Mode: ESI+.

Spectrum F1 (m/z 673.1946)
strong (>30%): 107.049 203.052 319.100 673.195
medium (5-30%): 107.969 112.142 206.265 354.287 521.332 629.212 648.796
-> Likely formula C27H38O18 ([M+Na]+, ion C27H38NaO18+). Estimated probability 0.71. Elutes at 121 s.
Peak formulas, by exact mass: 107.049: C7H7O+; 203.052: C6H12NaO6+; 319.100: C11H20NaO9+; 673.195: C27H38NaO18+ (precursor)

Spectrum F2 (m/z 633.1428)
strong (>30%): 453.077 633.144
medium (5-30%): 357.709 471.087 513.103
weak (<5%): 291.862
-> Ion formula probably C27H30NaO16+. A better scan would help confirm this. Elutes at 132 s.

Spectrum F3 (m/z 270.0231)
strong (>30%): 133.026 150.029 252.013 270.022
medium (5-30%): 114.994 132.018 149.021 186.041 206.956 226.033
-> Ion formula probably C9H13NNaO3S2+. Another ion of the same compound would help confirm this. Estimated probability 0.73. Elutes at 138 s.
Peak formulas, by exact mass: 132.018: C6H5NaO2+•; 133.026: C6H6NaO2+; 149.021: C6H6NaO3+; 186.041: C8H12NS2+; 226.033: C8H13NNaOS2+; 252.013: C9H11NNaO2S2+; 270.022: C9H13NNaO3S2+ (precursor)

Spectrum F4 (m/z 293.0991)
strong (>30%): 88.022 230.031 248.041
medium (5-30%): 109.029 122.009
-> Ion formula probably C11H21N2O3S2+. Estimated probability 0.63. Elutes at 138 s.
Peak formulas, by exact mass: 88.022: C3H6NS+; 109.029: C6H5O2+; 122.009: C3H8NS2+; 230.031: C9H12NO2S2+; 248.041: C9H14NO3S2+

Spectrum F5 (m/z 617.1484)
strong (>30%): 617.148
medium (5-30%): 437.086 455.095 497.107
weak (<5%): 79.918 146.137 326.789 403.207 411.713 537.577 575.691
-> [M+Na]+ of C27H30O15; probably Saponarin, O=c1cc(-c2ccc(O)cc2)oc2cc(OC3OC(CO)C(O)C(O)C3O)c(C3OC(CO)C(O)C(O)C3O)c(O)c12 or a near isomer. Likely class: Flavonoids. A better scan would help confirm this. Estimated probability 0.83. Elutes at 142 s.
Ranked candidates for C27H30O15 [M+Na]+: Saponarin, O=c1cc(-c2ccc(O)cc2)oc2cc(OC3OC(CO)C(O)C(O)C3O)c(C3OC(CO)C(O)C(O)C3O)c(O)c12, p=0.46; Meloside A, O=c1cc(-c2ccc(O)cc2)oc2cc(O)c(C3OC(CO)C(O)C(O)C3OC3OC(CO)C(O)C(O)C3O)c(O)c12, p=0.09; not listed, p=0.45
Peak formulas, by exact mass: 437.086: C21H18NaO9+; 455.095: C21H20NaO10+; 617.148: C27H30NaO15+ (precursor)

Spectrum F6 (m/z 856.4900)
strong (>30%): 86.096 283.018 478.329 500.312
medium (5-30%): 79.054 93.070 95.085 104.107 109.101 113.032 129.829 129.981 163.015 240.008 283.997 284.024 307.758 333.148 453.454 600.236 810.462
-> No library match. No formula scored well. Low-mass fragments fit 109.101 C8H13+, 104.107 C5H14NO+, 95.085 C7H11+, 93.070 C7H9+, 86.096 C5H12N+, 79.054 C6H7+. Commonly read as 86.096 (leucine or isoleucine immonium), though other structures fit. Elutes at 304 s.

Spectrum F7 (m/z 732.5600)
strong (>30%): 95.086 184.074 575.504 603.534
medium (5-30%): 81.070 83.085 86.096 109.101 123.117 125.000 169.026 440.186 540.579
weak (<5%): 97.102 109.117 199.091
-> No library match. Tentative formulas, best first: C38H79NNaO10+ (86% of fragment height). Low-mass fragments fit 123.117 C9H15+, 109.101 C8H13+, 95.086 C7H11+, 86.096 C5H12N+, 83.085 C6H11+, 81.070 C6H9+. Elutes at 307 s.

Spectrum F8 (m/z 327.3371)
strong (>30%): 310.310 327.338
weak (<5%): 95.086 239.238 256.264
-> Likely formula C20H42N2O ([M+H]+, ion C20H43N2O+). Likely class: Fatty Acyls. Estimated probability 0.97. Elutes at 313 s.
Ranked candidates for C20H42N2O [M+H]+: palmitoylputrescine, CCCCCCCCCCCCCCCC(=O)NCCCCN, p=0.30; N-(2-aminoethyl)octadecanamide, CCCCCCCCCCCCCCCCCC(=O)NCCN, p=0.04; not listed, p=0.66
Peak formulas, by exact mass: 310.310: C20H40NO+; 327.338: C20H43N2O+ (precursor)

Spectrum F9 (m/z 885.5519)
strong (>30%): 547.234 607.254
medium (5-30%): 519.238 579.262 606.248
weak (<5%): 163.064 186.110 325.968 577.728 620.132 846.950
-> [M+H]+ of C55H72N4O6; a weak lead is Pheophytin-b, C=Cc1c(C)c2cc3nc(c4c5[nH]c(cc6nc(cc1[nH]2)C(C=O)=C6CC)c(C)c5C(=O)C4C(=O)OC)C(CCC(=O)OCC=C(C)CCCC(C)CCCC(C)CCCC(C)C)C3C or something close to it. Likely class: Tetrapyrroles and derivatives. Estimated probability 0.65. Elutes at 373 s.
Ranked candidates for C55H72N4O6 [M+H]+: Pheophytin-b, C=Cc1c(C)c2cc3nc(c4c5[nH]c(cc6nc(cc1[nH]2)C(C=O)=C6CC)c(C)c5C(=O)C4C(=O)OC)C(CCC(=O)OCC=C(C)CCCC(C)CCCC(C)CCCC(C)C)C3C, p=0.65; not listed, p=0.35
Peak formulas, by exact mass: 519.238: C32H31N4O3+; 547.234: C33H31N4O4+; 579.262: C34H35N4O5+; 606.248: C35H34N4O6+•; 607.254: C35H35N4O6+

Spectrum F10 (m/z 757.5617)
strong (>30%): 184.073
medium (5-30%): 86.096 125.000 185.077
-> Ion formula probably C42H79NO8P+. The selected precursor is its M+1 isotope peak. Estimated probability 0.82. Elutes at 388 s.

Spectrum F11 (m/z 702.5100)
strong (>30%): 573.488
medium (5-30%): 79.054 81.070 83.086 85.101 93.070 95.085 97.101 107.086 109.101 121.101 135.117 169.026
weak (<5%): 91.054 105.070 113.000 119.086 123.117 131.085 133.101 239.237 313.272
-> [M+NH4]+ of C38H69O8P; a weak lead is CCC=CCC=CCC=CCCCCCCCC(=O)OC(COC(=O)CCCCCCCCCCCCCCC)COP(=O)(O)OC or something close to it. Likely class: Glycerophospholipids. Estimated probability 0.62. Elutes at 407 s.
Ranked candidates for C38H69O8P [M+NH4]+: CCC=CCC=CCC=CCCCCCCCC(=O)OC(COC(=O)CCCCCCCCCCCCCCC)COP(=O)(O)OC, p=0.62; CCC=CCC=CCC=CCCCCCCCC(=O)OCC(COP(=O)(O)OC)OC(=O)CCCCCCCCCCCCCCC (in silico), p=0.04; not listed, p=0.34
Peak formulas, by exact mass: 79.054: C6H7+; 81.070: C6H9+; 83.086: C6H11+; 85.101: C6H13+; 93.070: C7H9+; 95.085: C7H11+; 97.101: C7H13+; 107.086: C8H11+; 109.101: C8H13+; 121.101: C9H13+; 123.117: C9H15+; 135.117: C10H15+; 169.026: C4H10O5P+; 573.488: C37H65O4+

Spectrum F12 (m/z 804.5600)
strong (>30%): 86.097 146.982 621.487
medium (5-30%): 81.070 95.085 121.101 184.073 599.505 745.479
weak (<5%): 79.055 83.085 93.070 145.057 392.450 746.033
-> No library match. No formula scored well. Low-mass fragments fit 121.101 C9H13+, 95.085 C7H11+, 86.097 C5H12N+, 81.070 C6H9+. Elutes at 461 s.

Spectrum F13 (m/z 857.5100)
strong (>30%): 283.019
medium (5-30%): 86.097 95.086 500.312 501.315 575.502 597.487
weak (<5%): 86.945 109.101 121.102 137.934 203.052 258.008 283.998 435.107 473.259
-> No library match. No formula scored well. Low-mass fragments fit 95.086 C7H11+, 86.097 C5H12N+. Commonly read as 86.097 (leucine or isoleucine immonium), though other structures fit. Elutes at 464 s.

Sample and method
Organism: Cucumis melo
Mass spectrometer: Q Exactive
Study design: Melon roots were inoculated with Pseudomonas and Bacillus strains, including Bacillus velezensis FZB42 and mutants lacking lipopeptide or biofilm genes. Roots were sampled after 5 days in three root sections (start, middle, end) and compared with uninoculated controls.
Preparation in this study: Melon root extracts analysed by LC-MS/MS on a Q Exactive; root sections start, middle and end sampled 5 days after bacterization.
Time: 5 days
Material: root, middle section
Treatment: Pseudomonas 1606 plus Bacillus FZB42
Project: bacterized roots
